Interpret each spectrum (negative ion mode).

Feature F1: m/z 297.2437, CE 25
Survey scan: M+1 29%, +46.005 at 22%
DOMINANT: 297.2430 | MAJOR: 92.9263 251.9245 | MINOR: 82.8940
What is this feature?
The ion is C18H33O3-. Retention time: 3.5 min.

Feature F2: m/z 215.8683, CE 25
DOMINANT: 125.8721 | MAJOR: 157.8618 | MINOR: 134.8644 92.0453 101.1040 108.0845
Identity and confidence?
Likely inorganic or metal-containing ion. A better scan would help confirm this. Retention time: 3.5 min.

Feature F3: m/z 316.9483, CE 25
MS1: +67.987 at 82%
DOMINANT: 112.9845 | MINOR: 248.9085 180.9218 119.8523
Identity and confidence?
Likely inorganic or metal-containing ion. Retention time: 3.5 min.

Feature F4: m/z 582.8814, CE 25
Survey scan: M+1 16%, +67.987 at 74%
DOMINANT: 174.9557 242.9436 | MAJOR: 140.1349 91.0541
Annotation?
Likely inorganic or metal-containing ion. Retention time: 3.5 min.

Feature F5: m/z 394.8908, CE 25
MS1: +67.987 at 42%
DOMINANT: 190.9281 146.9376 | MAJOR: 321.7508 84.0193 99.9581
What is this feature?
Likely inorganic or metal-containing ion. Retention time: 3.5 min.

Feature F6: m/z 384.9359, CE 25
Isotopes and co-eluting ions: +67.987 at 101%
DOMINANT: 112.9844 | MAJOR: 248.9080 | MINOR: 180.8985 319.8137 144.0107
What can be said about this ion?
Likely inorganic or metal-containing ion. Retention time: 3.6 min.

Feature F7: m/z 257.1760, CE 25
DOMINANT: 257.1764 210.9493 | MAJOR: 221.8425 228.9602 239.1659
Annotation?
Tentative composition C14H25O4-. The spectrum may be mixed. Retention time: 3.6 min.

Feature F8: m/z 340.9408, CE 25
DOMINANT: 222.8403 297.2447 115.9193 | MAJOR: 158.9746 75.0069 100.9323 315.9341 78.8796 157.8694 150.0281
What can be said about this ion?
Likely inorganic or metal-containing ion. The spectrum may be mixed. Retention time: 3.6 min.

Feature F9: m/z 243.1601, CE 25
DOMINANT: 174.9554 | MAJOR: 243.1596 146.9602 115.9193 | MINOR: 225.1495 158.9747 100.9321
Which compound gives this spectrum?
Tentative composition C13H23O4-. Much of the strong signal is not assigned to this ion. The spectrum may be mixed. Retention time: 3.6 min.

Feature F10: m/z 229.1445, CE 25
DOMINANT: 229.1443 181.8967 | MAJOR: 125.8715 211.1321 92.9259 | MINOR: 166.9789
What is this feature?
Tentative composition C12H21O4-. The spectrum may be mixed. Retention time: 3.6 min.

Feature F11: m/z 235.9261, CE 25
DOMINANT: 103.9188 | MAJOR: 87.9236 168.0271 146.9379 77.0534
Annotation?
Likely inorganic or metal-containing ion. Retention time: 3.6 min.

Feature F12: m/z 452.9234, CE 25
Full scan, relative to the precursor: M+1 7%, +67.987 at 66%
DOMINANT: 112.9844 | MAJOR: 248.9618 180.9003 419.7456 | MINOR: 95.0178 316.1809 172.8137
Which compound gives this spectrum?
Likely inorganic or metal-containing ion. Retention time: 3.6 min.

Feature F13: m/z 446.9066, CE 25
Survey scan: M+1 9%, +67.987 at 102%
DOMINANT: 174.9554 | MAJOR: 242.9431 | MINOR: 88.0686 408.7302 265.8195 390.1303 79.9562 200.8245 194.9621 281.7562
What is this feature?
Likely inorganic or metal-containing ion. Retention time: 3.6 min.

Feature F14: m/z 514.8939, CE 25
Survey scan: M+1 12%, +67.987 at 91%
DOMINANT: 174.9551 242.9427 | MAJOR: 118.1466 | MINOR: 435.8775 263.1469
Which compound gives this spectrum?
Likely inorganic or metal-containing ion. Retention time: 3.6 min.

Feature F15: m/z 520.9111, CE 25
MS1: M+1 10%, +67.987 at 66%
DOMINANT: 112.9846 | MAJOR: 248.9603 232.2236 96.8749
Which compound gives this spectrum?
Likely inorganic or metal-containing ion. Retention time: 3.6 min.

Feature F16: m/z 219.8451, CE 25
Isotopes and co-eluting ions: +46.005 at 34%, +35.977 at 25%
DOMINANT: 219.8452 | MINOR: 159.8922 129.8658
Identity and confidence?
Likely inorganic or metal-containing ion. A better scan would help confirm this. Retention time: 3.6 min.

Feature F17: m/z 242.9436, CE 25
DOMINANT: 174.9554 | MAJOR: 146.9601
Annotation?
Likely inorganic or metal-containing ion. A better scan would help confirm this. The spectrum may be mixed. Retention time: 3.6 min.

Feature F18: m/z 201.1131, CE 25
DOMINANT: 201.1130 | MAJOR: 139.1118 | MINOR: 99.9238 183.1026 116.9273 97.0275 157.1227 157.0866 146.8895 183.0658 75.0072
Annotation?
Tentative composition C10H17O4-. A better scan would help confirm this. The spectrum may be mixed. Retention time: 3.6 min.

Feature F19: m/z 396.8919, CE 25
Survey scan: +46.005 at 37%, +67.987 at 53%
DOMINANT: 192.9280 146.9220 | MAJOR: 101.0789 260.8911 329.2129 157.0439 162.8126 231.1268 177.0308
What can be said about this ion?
Likely inorganic or metal-containing ion. A better scan would help confirm this. Retention time: 3.6 min.

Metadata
Organism: Homo sapiens
Instrument: Thermo Q Exactive Orbitrap
Preparation in this study: Cell pellets extracted with methanol-chloroform, organic phase dried and reconstituted in 50% isopropanol/acetonitrile; reversed-phase C18 UPLC (CSH), Q Exactive Orbitrap, DDA, positive and negative modes.
Sample metadata: method: negative ion mode; material: renal cancer cells; extract: methanol-chloroform lipid extraction; genotype: STBD1 knockdown (shSTBD1); medium: DMEM with 10% fetal bovine serum; strain: RCC4
Dataset: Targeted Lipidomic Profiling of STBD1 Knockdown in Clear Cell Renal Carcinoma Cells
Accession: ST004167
